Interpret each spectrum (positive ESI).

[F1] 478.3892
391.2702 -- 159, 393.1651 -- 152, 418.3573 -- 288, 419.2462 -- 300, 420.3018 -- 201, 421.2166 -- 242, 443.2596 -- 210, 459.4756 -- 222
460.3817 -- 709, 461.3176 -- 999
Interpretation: Best ion formula, uncertain: C29H52NO4+. This scan alone may not settle the call. It comes off at 31.7 min.

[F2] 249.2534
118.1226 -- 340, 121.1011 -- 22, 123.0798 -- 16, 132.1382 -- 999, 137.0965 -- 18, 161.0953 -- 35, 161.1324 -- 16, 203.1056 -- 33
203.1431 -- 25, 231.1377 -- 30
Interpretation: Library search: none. No formula scored well. Low-mass fragments fit 132.1382 C7H18NO+, 118.1226 C6H16NO+. It comes off at 31.8 min.

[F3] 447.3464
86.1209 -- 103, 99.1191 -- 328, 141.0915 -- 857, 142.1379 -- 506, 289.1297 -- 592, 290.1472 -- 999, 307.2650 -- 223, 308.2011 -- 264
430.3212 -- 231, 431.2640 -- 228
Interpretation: Best ion formula, uncertain: C28H47O4+. Much of the strong signal is not assigned to this ion. It comes off at 31.8 min.

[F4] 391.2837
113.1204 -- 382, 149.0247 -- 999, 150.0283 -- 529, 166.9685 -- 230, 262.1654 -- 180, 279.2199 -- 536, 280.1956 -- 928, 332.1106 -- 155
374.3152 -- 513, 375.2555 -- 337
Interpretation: Best ion formula, uncertain: C24H39O4+. Much of the strong signal is not assigned to this ion. It comes off at 31.8 min.

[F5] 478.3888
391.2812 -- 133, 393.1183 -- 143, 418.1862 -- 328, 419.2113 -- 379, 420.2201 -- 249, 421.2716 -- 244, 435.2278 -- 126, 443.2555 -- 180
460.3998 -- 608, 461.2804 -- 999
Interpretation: Best ion formula, uncertain: C29H52NO4+. This scan alone may not settle the call. It comes off at 31.9 min.

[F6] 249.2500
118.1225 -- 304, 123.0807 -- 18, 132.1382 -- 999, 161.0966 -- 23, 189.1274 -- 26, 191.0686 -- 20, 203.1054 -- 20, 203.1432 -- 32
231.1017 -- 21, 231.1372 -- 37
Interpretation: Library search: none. No formula scored well. It comes off at 31.9 min.

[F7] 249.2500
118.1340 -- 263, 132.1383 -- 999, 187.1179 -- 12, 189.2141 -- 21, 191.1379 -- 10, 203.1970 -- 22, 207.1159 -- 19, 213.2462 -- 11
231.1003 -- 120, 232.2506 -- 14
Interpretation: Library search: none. No formula scored well. It comes off at 31.9 min.

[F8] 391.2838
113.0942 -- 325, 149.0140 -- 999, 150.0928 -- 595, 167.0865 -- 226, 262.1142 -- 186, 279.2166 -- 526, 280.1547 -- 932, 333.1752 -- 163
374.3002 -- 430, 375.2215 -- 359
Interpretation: The ion is C24H39O4+. This scan alone may not settle the call. Much of the strong signal is not assigned to this ion. It comes off at 31.9 min.

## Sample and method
Sample origin: Homo sapiens
Instrument: LTQ Velos ETD
Preparation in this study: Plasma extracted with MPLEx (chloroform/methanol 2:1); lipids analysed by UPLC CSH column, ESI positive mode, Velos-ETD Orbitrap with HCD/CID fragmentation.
This injection: method: LC-MS/MS lipidomics, positive mode; material: blood plasma
Title: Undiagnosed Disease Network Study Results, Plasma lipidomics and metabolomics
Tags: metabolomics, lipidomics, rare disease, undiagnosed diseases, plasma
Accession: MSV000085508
